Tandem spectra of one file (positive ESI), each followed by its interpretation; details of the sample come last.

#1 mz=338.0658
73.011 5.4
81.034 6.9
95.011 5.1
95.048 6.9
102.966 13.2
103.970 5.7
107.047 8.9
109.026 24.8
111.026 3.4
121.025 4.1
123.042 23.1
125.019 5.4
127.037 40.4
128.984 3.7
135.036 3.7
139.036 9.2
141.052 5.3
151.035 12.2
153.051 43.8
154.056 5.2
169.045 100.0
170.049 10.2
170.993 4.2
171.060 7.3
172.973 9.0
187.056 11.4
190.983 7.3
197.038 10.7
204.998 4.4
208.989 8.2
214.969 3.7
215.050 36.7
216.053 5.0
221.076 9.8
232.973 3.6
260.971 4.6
Ranked ion formulas (unconfirmed): C13H17NNaO6S+ (score 0.11, explains 92%). RT 277 s.

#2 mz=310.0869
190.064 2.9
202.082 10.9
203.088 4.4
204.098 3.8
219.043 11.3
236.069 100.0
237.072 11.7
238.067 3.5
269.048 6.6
Ranked ion formulas (unconfirmed): C18H16NO2S+ (score 0.10, explains 96%). RT 279 s.

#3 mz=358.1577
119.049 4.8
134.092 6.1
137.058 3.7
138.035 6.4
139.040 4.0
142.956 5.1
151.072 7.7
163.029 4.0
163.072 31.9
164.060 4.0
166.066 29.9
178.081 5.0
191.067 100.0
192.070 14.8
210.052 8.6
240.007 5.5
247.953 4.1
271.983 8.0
Ranked ion formulas (unconfirmed): C19H24N3O2S+ (score 0.36, explains 84%). RT 283 s.

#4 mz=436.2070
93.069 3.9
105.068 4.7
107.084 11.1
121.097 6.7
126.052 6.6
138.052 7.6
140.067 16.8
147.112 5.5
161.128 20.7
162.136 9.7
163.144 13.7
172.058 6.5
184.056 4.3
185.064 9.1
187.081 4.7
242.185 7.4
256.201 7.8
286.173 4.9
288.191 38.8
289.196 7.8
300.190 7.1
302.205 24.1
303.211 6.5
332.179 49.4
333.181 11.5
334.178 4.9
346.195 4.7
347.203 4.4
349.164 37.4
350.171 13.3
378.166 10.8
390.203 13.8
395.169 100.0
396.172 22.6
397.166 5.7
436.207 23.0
Neutral losses: CH2O2 to 390.203. Ranked ion formulas (unconfirmed): C21H30N3O7+ (score 0.51, explains 100%). The first would be C21H29N3O7 as [M+H]+. Assuming C21H30N3O7+: fragments: 349.164 C19H25O6+, 332.179 C14H26N3O6+, 288.191 C13H26N3O4+, 161.128 C7H17N2O2+. RT 284 s.

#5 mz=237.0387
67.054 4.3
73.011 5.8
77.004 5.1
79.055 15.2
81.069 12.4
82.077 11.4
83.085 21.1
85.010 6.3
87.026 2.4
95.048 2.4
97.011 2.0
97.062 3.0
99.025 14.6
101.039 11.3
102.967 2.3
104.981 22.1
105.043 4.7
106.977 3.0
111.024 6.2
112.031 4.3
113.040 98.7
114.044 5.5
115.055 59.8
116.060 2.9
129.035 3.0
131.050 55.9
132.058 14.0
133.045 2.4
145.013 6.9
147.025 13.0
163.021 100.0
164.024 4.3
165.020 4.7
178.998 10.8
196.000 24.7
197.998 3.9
Ranked ion formulas (unconfirmed): C12H13OS2+ (score 0.57, explains 97%). Assuming C12H13OS2+: fragment formulas: 163.021 C9H7OS+, 115.055 C9H7+. RT 292 s.

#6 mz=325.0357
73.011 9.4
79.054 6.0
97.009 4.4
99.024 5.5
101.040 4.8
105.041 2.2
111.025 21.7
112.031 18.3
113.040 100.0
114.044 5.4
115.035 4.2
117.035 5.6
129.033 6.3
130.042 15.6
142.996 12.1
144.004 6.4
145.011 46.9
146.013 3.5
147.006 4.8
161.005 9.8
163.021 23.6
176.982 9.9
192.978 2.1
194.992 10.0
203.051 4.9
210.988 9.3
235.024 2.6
Low-mass fragments fit 142.996 C5H3O5+. Ranked ion formulas (unconfirmed): C14H13O7S+ (score 0.33, explains 92%); C12H14NaO7S+ (score 0.15, explains 100%). RT 295 s.

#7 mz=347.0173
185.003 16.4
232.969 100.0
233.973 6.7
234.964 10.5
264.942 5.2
Likely inorganic or metal-containing ion. Estimated probability 0.80. RT 295 s.

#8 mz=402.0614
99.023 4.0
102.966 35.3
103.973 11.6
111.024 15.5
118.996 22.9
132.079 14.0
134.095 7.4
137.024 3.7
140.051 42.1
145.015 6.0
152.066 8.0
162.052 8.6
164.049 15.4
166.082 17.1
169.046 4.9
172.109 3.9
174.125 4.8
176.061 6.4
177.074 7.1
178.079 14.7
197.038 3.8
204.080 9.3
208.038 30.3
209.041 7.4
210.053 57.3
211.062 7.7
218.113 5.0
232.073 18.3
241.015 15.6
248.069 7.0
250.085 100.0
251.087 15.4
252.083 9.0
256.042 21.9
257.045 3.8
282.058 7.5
Ranked ion formulas (unconfirmed): C19H16NO7S+ (score 0.13, explains 94%). RT 297 s.

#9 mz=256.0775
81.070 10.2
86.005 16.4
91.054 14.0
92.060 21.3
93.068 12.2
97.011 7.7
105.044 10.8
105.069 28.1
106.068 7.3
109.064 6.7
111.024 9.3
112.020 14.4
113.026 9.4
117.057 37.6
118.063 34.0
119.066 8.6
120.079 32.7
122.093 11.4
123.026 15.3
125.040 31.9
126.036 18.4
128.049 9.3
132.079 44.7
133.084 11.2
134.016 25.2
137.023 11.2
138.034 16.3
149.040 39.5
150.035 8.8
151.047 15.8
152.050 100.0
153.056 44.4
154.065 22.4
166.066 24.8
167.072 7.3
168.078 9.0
Ranked ion formulas (unconfirmed): C15H14NOS+ (score 0.58, explains 91%). The first would be C15H13NOS as [M+H]+. Assuming C15H14NOS+: fragment formulas: 154.065 C11H8N+, 152.050 C11H6N+, 149.040 C9H9S+, 132.079 C9H10N+, 120.079 C8H10N+, 105.069 C8H9+. RT 302 s.

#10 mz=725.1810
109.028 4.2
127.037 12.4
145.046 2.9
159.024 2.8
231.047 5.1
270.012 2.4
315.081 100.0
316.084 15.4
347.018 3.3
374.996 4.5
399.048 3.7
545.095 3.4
Ranked ion formulas (unconfirmed): C22H37N4O23+ (score 0.26, explains 100%); C39H33O14+ (score 0.09, explains 95%). RT 307 s.

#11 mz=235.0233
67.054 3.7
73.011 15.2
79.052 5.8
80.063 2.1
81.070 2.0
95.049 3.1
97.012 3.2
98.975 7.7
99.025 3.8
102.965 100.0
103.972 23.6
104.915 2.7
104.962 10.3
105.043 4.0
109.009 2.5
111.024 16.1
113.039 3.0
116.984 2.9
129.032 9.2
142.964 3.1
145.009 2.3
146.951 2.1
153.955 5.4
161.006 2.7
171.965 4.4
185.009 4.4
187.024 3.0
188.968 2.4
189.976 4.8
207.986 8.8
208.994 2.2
Ranked ion formulas (unconfirmed): C12H11OS2+ (score 0.41, explains 67%). RT 313 s.

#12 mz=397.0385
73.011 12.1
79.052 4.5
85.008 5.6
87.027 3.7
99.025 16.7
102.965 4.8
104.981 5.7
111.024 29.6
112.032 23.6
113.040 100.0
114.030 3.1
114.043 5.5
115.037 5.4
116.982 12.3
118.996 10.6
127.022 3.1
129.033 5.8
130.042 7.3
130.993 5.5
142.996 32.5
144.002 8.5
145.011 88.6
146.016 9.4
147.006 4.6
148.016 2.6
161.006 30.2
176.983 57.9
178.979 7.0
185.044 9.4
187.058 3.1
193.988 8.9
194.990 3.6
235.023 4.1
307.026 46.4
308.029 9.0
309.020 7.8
Low-mass fragments fit 142.996 C5H3O5+. Ranked ion formulas (unconfirmed): C20H13O7S+ (score 0.08, explains 100%). RT 316 s.

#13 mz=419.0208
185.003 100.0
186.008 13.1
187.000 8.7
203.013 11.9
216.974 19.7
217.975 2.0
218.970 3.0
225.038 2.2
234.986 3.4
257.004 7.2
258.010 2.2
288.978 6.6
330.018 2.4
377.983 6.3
Ranked ion formulas (unconfirmed): C14H15N2O9S2+ (score 0.22, explains 98%). RT 317 s.

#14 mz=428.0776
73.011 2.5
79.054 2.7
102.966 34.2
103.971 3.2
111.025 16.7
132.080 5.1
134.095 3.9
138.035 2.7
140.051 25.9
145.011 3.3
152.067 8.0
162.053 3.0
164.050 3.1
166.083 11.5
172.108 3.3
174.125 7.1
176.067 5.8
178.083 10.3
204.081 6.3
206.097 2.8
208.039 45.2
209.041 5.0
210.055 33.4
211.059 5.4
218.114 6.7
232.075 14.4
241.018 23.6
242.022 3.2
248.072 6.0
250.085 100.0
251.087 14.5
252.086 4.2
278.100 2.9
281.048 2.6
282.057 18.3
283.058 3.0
Ranked ion formulas (unconfirmed): C13H22N3O9S2+ (score 0.12, explains 100%). RT 320 s.

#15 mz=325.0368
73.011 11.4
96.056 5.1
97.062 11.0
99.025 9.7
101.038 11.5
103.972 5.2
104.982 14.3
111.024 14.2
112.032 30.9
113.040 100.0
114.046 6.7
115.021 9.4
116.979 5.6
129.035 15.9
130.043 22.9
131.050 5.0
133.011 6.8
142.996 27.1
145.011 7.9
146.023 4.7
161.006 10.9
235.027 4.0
Ranked ion formulas (unconfirmed): C14H13O7S+ (score 0.52, explains 92%). The first would be C14H12O7S as [M+H]+. Assuming C14H13O7S+: peaks explained: 129.035 C9H5O+, 104.982 C2HO5+. RT 324 s.

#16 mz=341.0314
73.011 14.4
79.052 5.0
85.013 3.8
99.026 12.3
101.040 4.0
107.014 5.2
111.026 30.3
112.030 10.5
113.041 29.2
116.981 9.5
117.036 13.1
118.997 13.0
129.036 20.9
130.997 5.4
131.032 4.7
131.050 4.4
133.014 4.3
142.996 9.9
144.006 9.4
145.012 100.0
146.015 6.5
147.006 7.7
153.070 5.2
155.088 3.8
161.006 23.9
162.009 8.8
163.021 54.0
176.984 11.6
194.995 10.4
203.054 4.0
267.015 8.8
Low-mass fragments fit 142.996 C5H3O5+. Ranked ion formulas (unconfirmed): C14H13O8S+ (score 0.67, explains 100%). The first would be C14H12O8S as [M+H]+. RT 332 s.

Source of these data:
Source given for the study: food metagenome
Acquired on: maXis
Extract: ethanol-water (19:1)
Method: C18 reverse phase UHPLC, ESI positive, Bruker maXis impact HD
Food category: food_source_plant
Setting: solid material, frozen
Material: Green_garlic_tops
Study: GFOP - Food - Beverage - Data set 1
